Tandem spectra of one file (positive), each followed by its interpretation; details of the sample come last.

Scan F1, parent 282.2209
69.0697 (5) "C5H9+";
134.0970 (100) "C9H12N+";
135.1004 (15);
210.1298 (13) "C15H16N+";
211.1348 (18) "C15H17N+•";
240.2673 (5);
282.2219 (100) "precursor"
-> Tentatively N-phenyl-4-(2,4,4-trimethylpentan-2-yl)aniline, CC(C)(C)CC(C)(C)c1ccc(Nc2ccccc2)cc1 (C20H27N, [M+H]+). (p = 0.58). Eluted at 528 s.
Chance of each structure for C20H27N [M+H]+: N-phenyl-4-(2,4,4-trimethylpentan-2-yl)aniline, CC(C)(C)CC(C)(C)c1ccc(Nc2ccccc2)cc1: 58%; DBDPA, CC(C)(C)c1ccc(Nc2ccc(C(C)(C)C)cc2)cc1: 10%; 4-(2-methylheptan-2-yl)-N-phenylaniline, CCCCCC(C)(C)c1ccc(Nc2ccccc2)cc1: 6%; not listed: 26%

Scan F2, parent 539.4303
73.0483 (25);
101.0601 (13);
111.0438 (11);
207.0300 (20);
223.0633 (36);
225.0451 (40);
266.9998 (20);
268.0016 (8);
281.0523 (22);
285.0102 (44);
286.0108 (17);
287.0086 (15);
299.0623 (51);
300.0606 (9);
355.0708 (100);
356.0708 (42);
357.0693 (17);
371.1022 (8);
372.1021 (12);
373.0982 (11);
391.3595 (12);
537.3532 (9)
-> No annotation. Eluted at 535 s.

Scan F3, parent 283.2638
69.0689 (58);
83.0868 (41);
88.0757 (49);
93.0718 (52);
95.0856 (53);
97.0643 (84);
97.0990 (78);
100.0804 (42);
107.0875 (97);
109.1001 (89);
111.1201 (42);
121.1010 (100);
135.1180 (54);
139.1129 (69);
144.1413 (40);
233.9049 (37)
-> Ion formula C18H35O2+; adduct and structure open. A better scan would help confirm this. Eluted at 541 s.

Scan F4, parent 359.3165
67.0549 (7) "C5H7+";
71.0865 (29) "C5H11+";
79.0566 (7);
81.0715 (35);
83.0868 (6) "C6H11+";
85.1021 (18) "C6H13+";
95.0865 (100) "C7H11+";
97.1036 (7);
103.0764 (7) "C5H11O2+";
107.0861 (6) "C8H11+";
109.1018 (34) "C8H13+";
111.1167 (11) "C8H15+";
113.1313 (6);
123.1187 (14);
137.1348 (10);
138.1384 (9);
179.1816 (5);
249.2595 (7) "C18H33+";
267.2677 (16) "C18H35O+";
268.2687 (7);
341.3051 (54) "C21H41O3+";
342.3060 (14)
-> Likely the lipid MG 18:0 (C21H42O4, [M+H]+). (p = 0.72). Eluted at 545 s.

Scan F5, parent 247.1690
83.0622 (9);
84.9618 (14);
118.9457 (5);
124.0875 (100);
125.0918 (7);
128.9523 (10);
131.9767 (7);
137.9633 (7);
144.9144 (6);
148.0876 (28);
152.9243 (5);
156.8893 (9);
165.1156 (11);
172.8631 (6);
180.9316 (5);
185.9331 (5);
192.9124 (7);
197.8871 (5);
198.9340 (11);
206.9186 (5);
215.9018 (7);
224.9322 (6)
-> Best ion formula, uncertain: C16H23O2+. Eluted at 802 s.

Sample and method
Source: Homo sapiens
MS platform: maXis
Run details: clinical group: HIV-, Never MDD; material: blood plasma
Project: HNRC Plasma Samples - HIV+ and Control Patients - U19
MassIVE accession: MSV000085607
